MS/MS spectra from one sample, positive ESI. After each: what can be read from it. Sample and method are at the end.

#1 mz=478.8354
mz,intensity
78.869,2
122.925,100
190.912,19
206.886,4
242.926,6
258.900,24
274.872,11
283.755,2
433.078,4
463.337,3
Likely inorganic or metal-containing ion. Confidence 0.80. RT 34 s.

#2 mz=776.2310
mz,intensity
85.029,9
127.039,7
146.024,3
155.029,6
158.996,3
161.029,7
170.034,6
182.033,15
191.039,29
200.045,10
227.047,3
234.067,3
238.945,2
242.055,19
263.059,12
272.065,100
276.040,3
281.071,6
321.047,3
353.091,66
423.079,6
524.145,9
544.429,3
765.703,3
By mass alone: 127.039 C6H7O3+, 85.029 C4H5O2+. RT 37 s.

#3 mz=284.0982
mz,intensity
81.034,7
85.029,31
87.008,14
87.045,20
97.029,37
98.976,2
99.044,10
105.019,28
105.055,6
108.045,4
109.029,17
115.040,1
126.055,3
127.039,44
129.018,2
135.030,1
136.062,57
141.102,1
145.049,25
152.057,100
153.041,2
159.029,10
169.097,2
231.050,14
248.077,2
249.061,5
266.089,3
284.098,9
Neutral losses: C5H8O4 to 152.057. Candidate ion formulas, none certain: C10H14N5O5+, score 0.68. The first would be C10H13N5O5 as [M+H]+. Under C10H14N5O5+: fragments: 249.061 C10H9N4O4+, 159.029 C6H7O5+, 152.057 C5H6N5O+, 145.049 C6H9O4+, 136.062 C5H6N5+, 127.039 C6H7O3+, 109.029 C6H5O2+, 108.045 C6H6NO+, 105.055 C4H9O3+, 105.019 C3H5O4+, 99.044 C5H7O2+, 97.029 C5H5O2+, 87.045 C4H7O2+, 87.008 C3H3O3+, 85.029 C4H5O2+, 81.034 C5H5O+. RT 41 s.

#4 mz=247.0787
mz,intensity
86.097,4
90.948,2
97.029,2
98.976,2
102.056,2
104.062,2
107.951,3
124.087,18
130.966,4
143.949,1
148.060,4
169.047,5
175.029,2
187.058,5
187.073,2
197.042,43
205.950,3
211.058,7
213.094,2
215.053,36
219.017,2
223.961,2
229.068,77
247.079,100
Ion C8H16NaO7+, likely [M+Na]+ of C8H16O7; structure open. Confidence 0.81. RT 57 s.
Peak formulas, by exact mass: 169.047 = C6H10NaO4+ (loss of C2H6O3) | 187.058 = C6H12NaO5+ (loss of C2H4O2) | 215.053 = C7H12NaO6+ (loss of CH4O) | 229.068 = C8H14NaO6+ (loss of H2O) | 247.079 = C8H16NaO7+ (precursor)

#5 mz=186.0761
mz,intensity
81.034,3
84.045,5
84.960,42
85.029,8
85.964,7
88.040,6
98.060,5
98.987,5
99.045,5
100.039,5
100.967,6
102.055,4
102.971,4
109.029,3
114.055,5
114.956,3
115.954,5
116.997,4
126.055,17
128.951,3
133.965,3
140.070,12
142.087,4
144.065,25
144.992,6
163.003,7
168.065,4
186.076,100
Composition C8H12NO4+; not identified further. Confidence 0.92. RT 61 s.
Peak formulas, by exact mass: 81.034 = C5H5O+ (loss of C3H7NO3) | 84.045 = C4H6NO+ (loss of C4H6O3) | 85.029 = C4H5O2+ (loss of C4H7NO2) | 88.040 = C3H6NO2+ (loss of C5H6O2) | 98.060 = C5H8NO+ (loss of C3H4O3) | 99.045 = C5H7O2+ (loss of C3H5NO2) | 100.039 = C4H6NO2+ (loss of C4H6O2) | 102.055 = C4H8NO2+ (loss of C4H4O2) | 109.029 = C6H5O2+ (loss of C2H7NO2) | 114.055 = C5H8NO2+ (loss of C3H4O2) | 126.055 = C6H8NO2+ (loss of C2H4O2) | 140.070 = C7H10NO2+ (loss of CH2O2) | 142.087 = C7H12NO2+ (loss of CO2) | 144.065 = C6H10NO3+ (loss of C2H2O) | 168.065 = C8H10NO3+ (loss of H2O) | 186.076 = C8H12NO4+ (precursor)

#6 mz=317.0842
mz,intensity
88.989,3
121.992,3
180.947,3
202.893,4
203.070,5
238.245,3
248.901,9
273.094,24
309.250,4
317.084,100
Composition C11H18NaO9+; not identified further. This ion alone may not settle the call. RT 87 s.

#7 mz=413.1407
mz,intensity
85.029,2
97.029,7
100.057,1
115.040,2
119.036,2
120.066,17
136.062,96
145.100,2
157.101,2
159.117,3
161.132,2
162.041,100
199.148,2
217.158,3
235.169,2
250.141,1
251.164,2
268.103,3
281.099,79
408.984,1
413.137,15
[M+H]+ of C15H20N6O8, probably N6-Threonylcarbamoyladenosine, CC(O)C(NC(=O)Nc1ncnc2c1ncn2C1OC(CO)C(O)C1O)C(=O)O. Likely class: Purine nucleosides. Confidence 0.76. RT 163 s.
Peak formulas, by exact mass: 97.029 = C5H5O2+ | 120.066 = C4H10NO3+ | 136.062 = C5H6N5+ protonated adenine | 281.099 = C10H13N6O4+ (loss of C5H8O4)
Ranked candidates for C15H20N6O8 [M+H]+: 76% N6-Threonylcarbamoyladenosine, CC(O)C(NC(=O)Nc1ncnc2c1ncn2C1OC(CO)C(O)C1O)C(=O)O | 24% not listed

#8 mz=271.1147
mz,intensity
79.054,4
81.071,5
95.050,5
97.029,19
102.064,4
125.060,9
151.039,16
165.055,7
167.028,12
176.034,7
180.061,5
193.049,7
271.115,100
Tentative composition C11H20NaO6+. This ion alone may not settle the call. Confidence 0.86. RT 165 s.
Peak formulas, by exact mass: 79.054 = C6H7+ (loss of C5H13NaO6) | 81.071 = C6H9+ (loss of C5H11NaO6) | 95.050 = C6H7O+ (loss of C5H13NaO5) | 97.029 = C5H5O2+ (loss of C6H15NaO4) | 125.060 = C7H9O2+ (loss of C4H11NaO4) | 151.039 = C8H7O3+ (loss of C3H13NaO3) | 165.055 = C9H9O3+ (loss of C2H11NaO3) | 271.115 = C11H20NaO6+ (precursor)

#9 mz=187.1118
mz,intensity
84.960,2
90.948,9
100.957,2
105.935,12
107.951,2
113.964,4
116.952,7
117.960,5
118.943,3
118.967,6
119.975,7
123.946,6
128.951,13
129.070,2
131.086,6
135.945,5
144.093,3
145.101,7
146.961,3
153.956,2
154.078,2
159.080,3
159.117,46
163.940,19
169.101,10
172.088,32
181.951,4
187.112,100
Tentative composition C13H15O+. Confidence 0.53. RT 177 s.
Peak formulas, by exact mass: 129.070 = C10H9+ (loss of C3H6O) | 131.086 = C10H11+ (loss of C3H4O) | 145.101 = C11H13+ (loss of C2H2O) | 159.080 = C11H11O+ (loss of C2H4) | 159.117 = C12H15+ (loss of CO) | 169.101 = C13H13+ (loss of H2O) | 172.088 = C12H12O+• | 187.112 = C13H15O+ (precursor)

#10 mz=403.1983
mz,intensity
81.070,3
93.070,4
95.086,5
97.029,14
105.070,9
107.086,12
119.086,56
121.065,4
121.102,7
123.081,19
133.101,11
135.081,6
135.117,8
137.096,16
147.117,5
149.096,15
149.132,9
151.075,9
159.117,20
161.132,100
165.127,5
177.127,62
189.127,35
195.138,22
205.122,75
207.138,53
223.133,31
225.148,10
By mass alone: 165.127 C11H17O+, 161.132 C12H17+, 159.117 C12H15+, 149.132 C11H17+, 149.096 C10H13O+, 147.117 C11H15+, 137.096 C9H13O+, 135.117 C10H15+, 135.081 C9H11O+, 133.101 C10H13+, 123.081 C8H11O+, 121.102 C9H13+, 119.086 C9H11+, 107.086 C8H11+, 105.070 C8H9+, 97.029 C5H5O2+. RT 191 s.

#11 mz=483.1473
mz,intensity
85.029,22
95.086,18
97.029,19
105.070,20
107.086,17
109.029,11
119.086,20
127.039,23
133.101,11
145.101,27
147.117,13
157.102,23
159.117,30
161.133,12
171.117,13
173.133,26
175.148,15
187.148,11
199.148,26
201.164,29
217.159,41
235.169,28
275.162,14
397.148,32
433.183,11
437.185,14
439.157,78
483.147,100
Ion C20H28NaO12+, likely [M+Na]+ of C20H28O12; structure open. A better scan would help confirm this. Confidence 0.89. RT 207 s.
Peak formulas, by exact mass: 85.029 = C4H5O2+ | 95.086 = C7H11+ | 97.029 = C5H5O2+ | 105.070 = C8H9+ | 107.086 = C8H11+ | 109.029 = C6H5O2+ | 119.086 = C9H11+ | 127.039 = C6H7O3+ | 133.101 = C10H13+ | 145.101 = C11H13+ | 147.117 = C11H15+ | 157.102 = C12H13+ | 159.117 = C12H15+ | 161.133 = C12H17+ | 171.117 = C13H15+ | 173.133 = C13H17+ | 175.148 = C13H19+ | 187.148 = C14H19+ | 199.148 = C15H19+ | 201.164 = C15H21+ | 217.159 = C15H21O+ | 235.169 = C15H23O2+ | 275.162 = C15H24NaO3+ | 397.148 = C17H26NaO9+ (loss of C3H2O3) | 439.157 = C19H28NaO10+ (loss of CO2) | 483.147 = C20H28NaO12+ (precursor)

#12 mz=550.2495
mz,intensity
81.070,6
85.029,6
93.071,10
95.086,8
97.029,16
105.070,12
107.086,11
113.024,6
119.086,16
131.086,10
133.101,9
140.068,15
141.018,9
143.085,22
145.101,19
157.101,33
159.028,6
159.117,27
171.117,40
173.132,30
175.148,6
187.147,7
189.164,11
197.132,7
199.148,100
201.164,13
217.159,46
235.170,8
Candidate ion formulas, none certain: C24H40NO13+, score 0.89. The first would be C24H36O13 as [M+NH4]+. Under C24H40NO13+: fragments: 235.170 C15H23O2+, 217.159 C15H21O+, 201.164 C15H21+, 199.148 C15H19+, 197.132 C15H17+, 189.164 C14H21+, 175.148 C13H19+, 173.132 C13H17+, 171.117 C13H15+, 159.117 C12H15+, 159.028 C6H7O5+, 157.101 C12H13+, 145.101 C11H13+, 143.085 C11H11+, 141.018 C6H5O4+, 133.101 C10H13+, 131.086 C10H11+, 119.086 C9H11+, 113.024 C5H5O3+, 107.086 C8H11+, 105.070 C8H9+, 97.029 C5H5O2+, 95.086 C7H11+, 93.071 C7H9+, 85.029 C4H5O2+, 81.070 C6H9+. RT 213 s.

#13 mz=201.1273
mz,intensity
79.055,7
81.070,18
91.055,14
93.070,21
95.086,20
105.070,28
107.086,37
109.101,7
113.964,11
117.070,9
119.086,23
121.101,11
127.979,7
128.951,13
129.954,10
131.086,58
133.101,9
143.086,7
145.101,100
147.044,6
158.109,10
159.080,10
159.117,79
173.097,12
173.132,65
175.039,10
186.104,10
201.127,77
Composition C14H17O+; not identified further. A better scan would help confirm this. Confidence 0.97. RT 220 s.
Peak formulas, by exact mass: 79.055 = C6H7+ (loss of C8H10O) | 81.070 = C6H9+ (loss of C8H8O) | 91.055 = C7H7+ (loss of C7H10O) | 93.070 = C7H9+ (loss of C7H8O) | 95.086 = C7H11+ (loss of C7H6O) | 105.070 = C8H9+ (loss of C6H8O) | 107.086 = C8H11+ (loss of C6H6O) | 109.101 = C8H13+ (loss of C6H4O) | 117.070 = C9H9+ (loss of C5H8O) | 119.086 = C9H11+ (loss of C5H6O) | 121.101 = C9H13+ (loss of C5H4O) | 131.086 = C10H11+ (loss of C4H6O) | 133.101 = C10H13+ (loss of C4H4O) | 143.086 = C11H11+ (loss of C3H6O) | 145.101 = C11H13+ (loss of C3H4O) | 159.080 = C11H11O+ (loss of C3H6) | 159.117 = C12H15+ (loss of C2H2O) | 173.097 = C12H13O+ (loss of C2H4) | 173.132 = C13H17+ (loss of CO) | 186.104 = C13H14O+• | 201.127 = C14H17O+ (precursor)

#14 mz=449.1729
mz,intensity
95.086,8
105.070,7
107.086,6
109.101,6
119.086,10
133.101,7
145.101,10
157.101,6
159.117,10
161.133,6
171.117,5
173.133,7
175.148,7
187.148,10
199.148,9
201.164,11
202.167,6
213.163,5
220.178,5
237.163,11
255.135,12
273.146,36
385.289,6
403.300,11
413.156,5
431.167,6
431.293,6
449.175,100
By mass alone: 173.133 C13H17+, 171.117 C13H15+, 161.133 C12H17+, 159.117 C12H15+, 157.101 C12H13+, 145.101 C11H13+, 133.101 C10H13+, 119.086 C9H11+, 109.101 C8H13+, 107.086 C8H11+, 105.070 C8H9+, 95.086 C7H11+. Candidate ion formulas, none certain: C16H30N2NaO11+, score 0.09. RT 230 s.

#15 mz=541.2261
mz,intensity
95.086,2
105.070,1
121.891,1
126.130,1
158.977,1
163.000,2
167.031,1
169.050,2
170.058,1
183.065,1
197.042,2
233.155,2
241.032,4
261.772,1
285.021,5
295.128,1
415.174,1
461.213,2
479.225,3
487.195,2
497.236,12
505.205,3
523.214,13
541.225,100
Tentative composition C24H38NaO12+. This ion alone may not settle the call. Confidence 0.72. RT 235 s.
Peak formulas, by exact mass: 95.086 = C7H11+ | 105.070 = C8H9+ | 158.977 = CH3O9+ | 163.000 = C6H4NaO4+ | 167.031 = C6H8NaO4+ | 169.050 = C8H9O4+ | 183.065 = C9H11O4+ | 197.042 = C7H10NaO5+ | 233.155 = C15H21O2+ | 241.032 = C8H10NaO7+ | 285.021 = C9H10NaO9+ | 479.225 = C23H36NaO9+ (loss of CH2O3) | 497.236 = C23H38NaO10+ (loss of CO2) | 523.214 = C24H36NaO11+ (loss of H2O) | 541.225 = C24H38NaO12+ (precursor)

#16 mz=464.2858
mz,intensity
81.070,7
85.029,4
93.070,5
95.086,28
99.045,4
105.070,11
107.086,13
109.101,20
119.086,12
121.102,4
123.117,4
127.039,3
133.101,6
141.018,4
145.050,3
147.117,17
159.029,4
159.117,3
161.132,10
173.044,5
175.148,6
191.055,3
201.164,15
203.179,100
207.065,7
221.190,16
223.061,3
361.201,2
By mass alone: 161.132 C12H17+, 147.117 C11H15+, 133.101 C10H13+, 119.086 C9H11+, 109.101 C8H13+, 107.086 C8H11+, 105.070 C8H9+, 95.086 C7H11+, 81.070 C6H9+. Candidate ion formulas, none certain: C22H42NO9+, score 0.48. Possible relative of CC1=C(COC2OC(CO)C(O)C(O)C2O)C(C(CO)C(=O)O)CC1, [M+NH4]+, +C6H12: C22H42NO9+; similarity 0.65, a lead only. RT 239 s.

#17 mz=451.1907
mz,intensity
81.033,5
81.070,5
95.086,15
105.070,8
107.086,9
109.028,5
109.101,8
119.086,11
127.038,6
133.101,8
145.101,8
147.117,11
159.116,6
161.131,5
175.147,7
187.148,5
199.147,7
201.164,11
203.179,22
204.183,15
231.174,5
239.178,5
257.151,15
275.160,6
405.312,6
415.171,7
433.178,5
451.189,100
Tentative composition C23H27N6O2S+. Confidence 0.54. RT 241 s.
Peak formulas, by exact mass: 81.033 = C5H5O+ | 81.070 = C6H9+ | 95.086 = C7H11+ | 105.070 = C8H9+ | 107.086 = C8H11+ | 109.028 = C6H5O2+ | 109.101 = C8H13+ | 119.086 = C9H11+ | 127.038 = C4H5N3O2+• | 133.101 = C10H13+ | 145.101 = C11H13+ | 147.117 = C11H15+ | 187.148 = C14H19+ | 201.164 = C15H21+ | 203.179 = C15H23+ | 231.174 = C16H23O+ | 257.151 = C13H17N6+ (loss of C10H10O2S) | 415.171 = C23H23N6S+ (loss of 2 H2O) | 451.189 = C23H27N6O2S+ (precursor)

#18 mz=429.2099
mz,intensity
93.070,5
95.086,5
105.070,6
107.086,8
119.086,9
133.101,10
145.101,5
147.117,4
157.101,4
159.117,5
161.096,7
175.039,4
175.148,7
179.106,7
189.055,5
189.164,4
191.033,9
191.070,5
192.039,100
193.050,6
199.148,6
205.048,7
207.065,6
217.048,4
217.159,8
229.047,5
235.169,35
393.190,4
By mass alone: 159.117 C12H15+, 133.101 C10H13+, 119.086 C9H11+, 107.086 C8H11+, 105.070 C8H9+, 93.070 C7H9+. RT 242 s.

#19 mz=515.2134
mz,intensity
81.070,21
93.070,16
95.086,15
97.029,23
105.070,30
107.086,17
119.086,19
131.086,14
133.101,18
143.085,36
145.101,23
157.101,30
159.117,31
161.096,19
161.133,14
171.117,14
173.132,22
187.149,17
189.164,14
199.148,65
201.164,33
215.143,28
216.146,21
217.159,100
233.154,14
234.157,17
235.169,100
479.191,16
Tentative composition C24H35O12+. This ion alone may not settle the call. Confidence 0.60. RT 248 s.
Peak formulas, by exact mass: 81.070 = C6H9+ | 93.070 = C7H9+ | 95.086 = C7H11+ | 97.029 = C5H5O2+ | 105.070 = C8H9+ | 107.086 = C8H11+ | 119.086 = C9H11+ | 131.086 = C10H11+ | 133.101 = C10H13+ | 143.085 = C11H11+ | 145.101 = C11H13+ | 157.101 = C12H13+ | 159.117 = C12H15+ | 161.096 = C11H13O+ | 161.133 = C12H17+ | 171.117 = C13H15+ | 173.132 = C13H17+ | 187.149 = C14H19+ | 189.164 = C14H21+ | 199.148 = C15H19+ | 201.164 = C15H21+ | 215.143 = C15H19O+ | 217.159 = C15H21O+ | 233.154 = C15H21O2+ | 235.169 = C15H23O2+ | 479.191 = C24H31O10+ (loss of 2 H2O)

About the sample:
Organism: Stachytarpheta cayennensis
MS platform: Q Exactive
Method: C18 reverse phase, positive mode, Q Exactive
Latitude and longitude as deposited: 21.62 N, 158.02 W
Material: plant
Extract: methanol-water (4:1)
Title: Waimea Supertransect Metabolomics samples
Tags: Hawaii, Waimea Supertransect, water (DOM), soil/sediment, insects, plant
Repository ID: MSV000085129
